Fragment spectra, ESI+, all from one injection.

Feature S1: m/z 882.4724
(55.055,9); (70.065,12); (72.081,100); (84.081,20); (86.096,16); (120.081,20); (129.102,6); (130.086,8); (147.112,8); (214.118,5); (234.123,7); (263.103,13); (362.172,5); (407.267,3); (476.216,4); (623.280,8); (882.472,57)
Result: Low-mass fragments fit 147.112 C6H15N2O2+, 130.086 C6H12NO2+, 129.102 C6H13N2O+, 120.081 C8H10N+, 86.096 C5H12N+, 84.081 C5H10N+, 72.081 C4H10N+, 70.065 C4H8N+, 55.055 C4H7+. Formula: undetermined. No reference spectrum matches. Eluted at 4.4 min.

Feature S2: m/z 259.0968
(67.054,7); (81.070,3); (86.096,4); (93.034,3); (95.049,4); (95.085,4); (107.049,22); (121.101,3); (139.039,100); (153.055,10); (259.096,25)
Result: C15H15O4+; most likely C15H14O4 as [M+H]+. No structure assigned. Confidence 0.86. Eluted at 4.5 min.
Assigned peaks: 259.096 C15H15O4+ precursor; 153.055 C8H9O3+; 139.039 C7H7O3+; 107.049 C7H7O+; 95.049 C6H7O+; 67.054 C5H7+
Ranked candidates for C15H14O4 [M+H]+: 0.13 Apigeniflavan, Oc1ccc(C2CCc3c(O)cc(O)cc3O2)cc1; 0.11 5'-Hydroxyequol, Oc1ccc(C2COc3cc(O)cc(O)c3C2)cc1; 0.76 not listed

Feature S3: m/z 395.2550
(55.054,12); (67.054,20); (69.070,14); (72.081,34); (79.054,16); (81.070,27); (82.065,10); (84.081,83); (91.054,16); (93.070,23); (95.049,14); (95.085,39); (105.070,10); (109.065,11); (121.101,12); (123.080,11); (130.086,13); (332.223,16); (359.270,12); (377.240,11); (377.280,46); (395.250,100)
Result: Low-mass fragments fit 130.086 C6H12NO2+, 123.080 C8H11O+, 121.101 C9H13+, 109.065 C7H9O+, 105.070 C8H9+, 95.085 C7H11+, 95.049 C6H7O+, 93.070 C7H9+, 91.054 C7H7+, 84.081 C5H10N+, 82.065 C5H8N+, 81.070 C6H9+, 79.054 C6H7+, 72.081 C4H10N+, 69.070 C5H9+, 67.054 C5H7+, 55.054 C4H7+. Formula: undetermined. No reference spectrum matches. Eluted at 4.5 min.

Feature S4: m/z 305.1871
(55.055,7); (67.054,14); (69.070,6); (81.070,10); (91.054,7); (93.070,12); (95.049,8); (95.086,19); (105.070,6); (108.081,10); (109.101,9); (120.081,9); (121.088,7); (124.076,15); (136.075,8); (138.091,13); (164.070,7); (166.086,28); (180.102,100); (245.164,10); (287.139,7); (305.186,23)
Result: Ion formula probably C17H25N2O3+. This scan alone may not settle the call. Confidence 0.88. Eluted at 4.6 min.
Assigned peaks: 305.186 C17H25N2O3+ precursor; 245.164 C15H21N2O+ (loss of C2H4O2); 180.102 C10H14NO2+; 166.086 C9H12NO2+; 164.070 C9H10NO2+; 138.091 C8H12NO+; 136.075 C8H10NO+; 124.076 C7H10NO+; 120.081 C8H10N+; 109.101 C8H13+; 108.081 C7H10N+; 105.070 C8H9+; 95.086 C7H11+; 95.049 C6H7O+; 93.070 C7H9+; 91.054 C7H7+; 81.070 C6H9+; 69.070 C5H9+; 67.054 C5H7+; 55.055 C4H7+

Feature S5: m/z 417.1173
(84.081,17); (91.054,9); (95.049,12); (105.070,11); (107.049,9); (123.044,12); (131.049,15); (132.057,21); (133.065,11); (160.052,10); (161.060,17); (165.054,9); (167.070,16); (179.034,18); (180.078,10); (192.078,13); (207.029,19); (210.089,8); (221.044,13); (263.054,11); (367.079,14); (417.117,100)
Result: Low-mass fragments fit 123.044 C7H7O2+, 107.049 C7H7O+, 105.070 C8H9+, 95.049 C6H7O+, 91.054 C7H7+, 84.081 C5H10N+. Tentative formulas, best first: C15H22N4O8P+ (score 0.13, explains 100%). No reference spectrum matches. Eluted at 4.8 min.

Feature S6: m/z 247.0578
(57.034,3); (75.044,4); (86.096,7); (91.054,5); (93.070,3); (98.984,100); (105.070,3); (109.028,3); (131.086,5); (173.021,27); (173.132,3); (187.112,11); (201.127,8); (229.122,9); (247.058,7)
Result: Tentative formulas, best first: C6H16O8P+ (score 0.52, explains 43%). Top candidate: [M+H]+ of C6H15O8P. If C6H16O8P+: fragments: 173.021 C3H10O6P+, 98.984 H4O4P+. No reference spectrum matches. Eluted at 4.9 min.

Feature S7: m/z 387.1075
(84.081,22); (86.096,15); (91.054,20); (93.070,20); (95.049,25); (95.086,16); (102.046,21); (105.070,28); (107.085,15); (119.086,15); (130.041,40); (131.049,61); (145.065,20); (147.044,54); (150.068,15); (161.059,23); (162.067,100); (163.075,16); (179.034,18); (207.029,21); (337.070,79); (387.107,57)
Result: Low-mass fragments fit 119.086 C9H11+, 107.085 C8H11+, 105.070 C8H9+, 95.086 C7H11+, 95.049 C6H7O+, 93.070 C7H9+, 91.054 C7H7+, 86.096 C5H12N+, 84.081 C5H10N+. Formula: undetermined. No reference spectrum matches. Eluted at 4.9 min.

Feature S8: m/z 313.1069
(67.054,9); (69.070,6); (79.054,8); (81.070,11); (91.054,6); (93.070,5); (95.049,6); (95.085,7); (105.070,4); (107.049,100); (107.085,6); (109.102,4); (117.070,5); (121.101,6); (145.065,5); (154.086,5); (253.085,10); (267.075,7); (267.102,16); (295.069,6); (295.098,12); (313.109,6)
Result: [M+H]+ of C18H16O5; a weak lead is Puerol B, COc1ccc(C2=CC(=O)OC2Cc2ccc(O)cc2)c(O)c1 or something close to it. Confidence 0.50. Eluted at 5.1 min.
Assigned peaks: 313.109 C18H17O5+ precursor; 267.102 C17H15O3+ (loss of CH2O2); 253.085 C16H13O3+ (loss of C2H4O2); 145.065 C10H9O+; 117.070 C9H9+; 107.085 C8H11+; 107.049 C7H7O+; 105.070 C8H9+; 95.085 C7H11+; 95.049 C6H7O+; 93.070 C7H9+; 91.054 C7H7+; 81.070 C6H9+; 79.054 C6H7+; 69.070 C5H9+; 67.054 C5H7+
Ranked candidates for C18H16O5 [M+H]+: 0.18 Puerol B, COc1ccc(C2=CC(=O)OC2Cc2ccc(O)cc2)c(O)c1; 0.07 COc1cc(O)ccc1C1=CC(=O)OC1Cc1ccc(O)cc1; 0.04 COC1=C(c2ccc(O)cc2)C(Cc2ccc(O)cc2)OC1=O; 0.71 not listed

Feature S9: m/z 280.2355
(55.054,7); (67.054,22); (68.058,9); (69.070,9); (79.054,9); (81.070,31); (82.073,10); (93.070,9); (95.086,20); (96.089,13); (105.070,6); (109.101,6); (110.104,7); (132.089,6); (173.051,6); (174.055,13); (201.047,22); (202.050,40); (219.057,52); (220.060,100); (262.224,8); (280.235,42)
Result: Ion formula probably C18H31O2+. What was isolated is the M+1 isotope of that ion. Eluted at 5.4 min.

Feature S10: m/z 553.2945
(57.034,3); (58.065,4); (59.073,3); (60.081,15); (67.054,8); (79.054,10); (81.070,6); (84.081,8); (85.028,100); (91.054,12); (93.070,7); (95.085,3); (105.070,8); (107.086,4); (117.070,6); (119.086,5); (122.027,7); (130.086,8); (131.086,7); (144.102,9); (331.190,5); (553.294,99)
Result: Low-mass fragments fit 144.102 C7H14NO2+, 131.086 C10H11+, 130.086 C6H12NO2+, 119.086 C9H11+, 117.070 C9H9+, 105.070 C8H9+, 93.070 C7H9+, 91.054 C7H7+, 85.028 C4H5O2+, 84.081 C5H10N+, 81.070 C6H9+, 79.054 C6H7+, 67.054 C5H7+, 60.081 C3H10N+. Tentative formulas, best first: C28H45N2O7S+ (score 0.43, explains 100%). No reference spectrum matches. Eluted at 5.5 min.

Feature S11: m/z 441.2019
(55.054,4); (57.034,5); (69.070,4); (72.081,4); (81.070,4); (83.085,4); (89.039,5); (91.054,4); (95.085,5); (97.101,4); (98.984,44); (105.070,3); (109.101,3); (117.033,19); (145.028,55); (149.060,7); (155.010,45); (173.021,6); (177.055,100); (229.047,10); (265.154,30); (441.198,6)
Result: Likely Diferuloyl putrescine, COc1cc(C=CC(=O)NCCCCNC(=O)C=Cc2ccc(O)c(OC)c2)ccc1O (C24H28N2O6, [M+H]+). Class: Cinnamic acids and derivatives. Confidence 0.81. Eluted at 5.5 min.
Assigned peaks: 441.198 C24H29N2O6+ precursor; 265.154 C14H21N2O3+ (piece *NCCCCNC(=O)C=Cc1ccc(O)c(OC)c1); 177.055 C10H9O3+ feruloyl acylium; 149.060 C9H9O2+ (piece *C=Cc1ccc(O)c(OC)c1); 145.028 C9H5O2+; 117.033 C8H5O+; 97.101 C7H13+; 95.085 C7H11+; 89.039 C7H5+; 83.085 C6H11+; 72.081 C4H10N+; 69.070 C5H9+; 57.034 C3H5O+
Ranked candidates for C24H28N2O6 [M+H]+: 0.81 Diferuloyl putrescine, COc1cc(C=CC(=O)NCCCCNC(=O)C=Cc2ccc(O)c(OC)c2)ccc1O; 0.19 not listed

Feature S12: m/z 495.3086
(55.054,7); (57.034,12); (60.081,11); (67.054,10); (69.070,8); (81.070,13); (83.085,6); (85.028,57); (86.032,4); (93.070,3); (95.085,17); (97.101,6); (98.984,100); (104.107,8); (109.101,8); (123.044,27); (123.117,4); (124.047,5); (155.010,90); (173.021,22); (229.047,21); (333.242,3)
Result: Tentatively the lipid LPG O-18:2 (C24H47O8P, [M+H]+). Confidence 0.59. Eluted at 5.9 min.
Assigned peaks: 229.047 C6H14O7P+; 173.021 C3H10O6P+; 155.010 C3H8O5P+; 123.044 C7H7O2+; 109.101 C8H13+; 98.984 H4O4P+; 97.101 C7H13+; 95.085 C7H11+; 85.028 C4H5O2+; 83.085 C6H11+; 81.070 C6H9+; 69.070 C5H9+; 67.054 C5H7+; 57.034 C3H5O+; 55.054 C4H7+

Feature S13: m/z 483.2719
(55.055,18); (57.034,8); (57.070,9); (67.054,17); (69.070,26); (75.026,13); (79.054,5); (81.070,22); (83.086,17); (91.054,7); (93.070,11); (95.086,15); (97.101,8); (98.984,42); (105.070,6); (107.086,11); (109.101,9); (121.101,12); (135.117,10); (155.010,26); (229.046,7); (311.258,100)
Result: C22H44O9P+; most likely C22H43O9P as [M+H]+. No structure assigned. Class: Glycerophospholipids. Confidence 0.96. Eluted at 6.2 min.
Assigned peaks: 311.258 C19H35O3+; 155.010 C3H8O5P+; 135.117 C10H15+; 121.101 C9H13+; 109.101 C8H13+; 107.086 C8H11+; 105.070 C8H9+; 98.984 H4O4P+; 97.101 C7H13+; 95.086 C7H11+; 93.070 C7H9+; 91.054 C7H7+; 83.086 C6H11+; 81.070 C6H9+; 79.054 C6H7+; 69.070 C5H9+; 67.054 C5H7+; 57.070 C4H9+; 57.034 C3H5O+; 55.055 C4H7+

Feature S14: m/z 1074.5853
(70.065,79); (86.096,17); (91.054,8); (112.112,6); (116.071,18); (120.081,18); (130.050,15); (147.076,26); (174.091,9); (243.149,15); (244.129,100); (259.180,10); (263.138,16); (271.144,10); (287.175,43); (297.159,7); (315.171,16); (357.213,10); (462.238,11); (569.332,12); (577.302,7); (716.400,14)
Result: Ion formula probably C54H92NO16S2+. This ion alone may not settle the call. Confidence 0.81. Eluted at 6.4 min.
Assigned peaks: 462.238 C18H40NO10S+; 357.213 C15H33O9+; 244.129 C16H20S+•; 174.091 C11H12NO+; 130.050 C5H8NO3+; 120.081 C8H10N+; 116.071 C5H10NO2+; 112.112 C7H14N+; 91.054 C7H7+; 86.096 C5H12N+; 70.065 C4H8N+

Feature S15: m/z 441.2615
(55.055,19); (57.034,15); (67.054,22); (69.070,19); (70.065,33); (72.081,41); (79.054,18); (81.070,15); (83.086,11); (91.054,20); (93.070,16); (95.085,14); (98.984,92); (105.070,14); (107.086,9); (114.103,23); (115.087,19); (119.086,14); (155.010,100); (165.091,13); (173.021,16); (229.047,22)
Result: Low-mass fragments fit 119.086 C9H11+, 115.087 C5H11N2O+, 114.103 C5H12N3+, 107.086 C8H11+, 105.070 C8H9+, 95.085 C7H11+, 93.070 C7H9+, 91.054 C7H7+, 83.086 C6H11+, 81.070 C6H9+, 79.054 C6H7+, 72.081 C4H10N+, 70.065 C4H8N+, 69.070 C5H9+, 67.054 C5H7+, 57.034 C3H5O+, 55.055 C4H7+. Formula: undetermined. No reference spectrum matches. Eluted at 6.7 min.

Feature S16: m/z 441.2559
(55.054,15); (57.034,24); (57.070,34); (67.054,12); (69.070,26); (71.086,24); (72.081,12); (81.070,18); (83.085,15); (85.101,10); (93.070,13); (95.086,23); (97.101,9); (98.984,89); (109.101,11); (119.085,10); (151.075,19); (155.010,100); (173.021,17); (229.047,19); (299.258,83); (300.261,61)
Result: Low-mass fragments fit 119.085 C9H11+, 109.101 C8H13+, 97.101 C7H13+, 95.086 C7H11+, 93.070 C7H9+, 85.101 C6H13+, 83.085 C6H11+, 81.070 C6H9+, 72.081 C4H10N+, 71.086 C5H11+, 69.070 C5H9+, 67.054 C5H7+, 57.070 C4H9+, 57.034 C3H5O+, 55.054 C4H7+. Formula: undetermined. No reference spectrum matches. Eluted at 7.0 min.

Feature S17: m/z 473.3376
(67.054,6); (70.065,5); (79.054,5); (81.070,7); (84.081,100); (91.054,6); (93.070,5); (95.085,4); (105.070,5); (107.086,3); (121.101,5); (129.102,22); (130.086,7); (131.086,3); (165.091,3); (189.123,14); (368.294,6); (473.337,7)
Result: C28H45N2O4+; most likely C28H44N2O4 as [M+H]+. No structure assigned. Class: Carboxylic acids and derivatives. Confidence 0.89. Eluted at 7.4 min.
Assigned peaks: 473.337 C28H45N2O4+ precursor; 368.294 C25H38NO+; 189.123 C8H17N2O3+; 130.086 C6H12NO2+; 129.102 C6H13N2O+; 121.101 C9H13+; 105.070 C8H9+; 93.070 C7H9+; 91.054 C7H7+; 84.081 C5H10N+; 81.070 C6H9+; 79.054 C6H7+; 70.065 C4H8N+; 67.054 C5H7+

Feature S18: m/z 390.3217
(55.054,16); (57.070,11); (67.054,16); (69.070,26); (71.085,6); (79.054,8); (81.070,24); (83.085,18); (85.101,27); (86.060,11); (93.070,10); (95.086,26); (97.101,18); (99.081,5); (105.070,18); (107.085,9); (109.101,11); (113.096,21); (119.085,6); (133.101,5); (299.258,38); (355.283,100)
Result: Tentatively the lipid MG 18:1;O (C21H40O5, [M+NH4]+). Confidence 0.67. Eluted at 7.5 min.
Assigned peaks: 355.283 C21H39O4+ (loss of H2O + NH3); 299.258 C18H35O3+ (loss of C3H9NO2); 133.101 C10H13+; 119.085 C9H11+; 113.096 C7H13O+; 109.101 C8H13+; 107.085 C8H11+; 105.070 C8H9+; 99.081 C6H11O+; 97.101 C7H13+; 95.086 C7H11+; 93.070 C7H9+; 85.101 C6H13+; 83.085 C6H11+; 81.070 C6H9+; 79.054 C6H7+; 71.085 C5H11+; 69.070 C5H9+; 67.054 C5H7+; 57.070 C4H9+; 55.054 C4H7+

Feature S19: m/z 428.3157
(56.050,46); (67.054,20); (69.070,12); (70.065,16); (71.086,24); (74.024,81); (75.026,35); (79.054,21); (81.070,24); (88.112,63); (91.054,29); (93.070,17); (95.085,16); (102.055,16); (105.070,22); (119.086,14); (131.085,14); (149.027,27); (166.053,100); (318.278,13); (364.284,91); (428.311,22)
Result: Low-mass fragments fit 131.085 C10H11+, 119.086 C9H11+, 105.070 C8H9+, 102.055 C4H8NO2+, 95.085 C7H11+, 93.070 C7H9+, 91.054 C7H7+, 88.112 C5H14N+, 81.070 C6H9+, 79.054 C6H7+, 74.024 C2H4NO2+, 71.086 C5H11+, 70.065 C4H8N+, 69.070 C5H9+, 67.054 C5H7+, 56.050 C3H6N+. Formula: undetermined. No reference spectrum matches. Eluted at 7.5 min.

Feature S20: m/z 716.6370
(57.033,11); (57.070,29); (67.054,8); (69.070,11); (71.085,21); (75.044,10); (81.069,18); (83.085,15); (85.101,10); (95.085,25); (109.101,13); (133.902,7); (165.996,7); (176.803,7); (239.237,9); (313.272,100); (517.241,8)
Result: Low-mass fragments fit 109.101 C8H13+, 95.085 C7H11+, 85.101 C6H13+, 83.085 C6H11+, 81.069 C6H9+, 75.044 C3H7O2+, 71.085 C5H11+, 69.070 C5H9+, 67.054 C5H7+, 57.070 C4H9+, 57.033 C3H5O+. Tentative formulas, best first: C42H86NO7+ (score 0.34, explains 84%). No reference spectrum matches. Eluted at 9.1 min.

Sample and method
Organism or sample type: Mus musculus
Instrument: Q Exactive
Sample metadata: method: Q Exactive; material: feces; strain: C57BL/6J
Project: Hyperglycemic Gut Antibiotic Resilience
Accession: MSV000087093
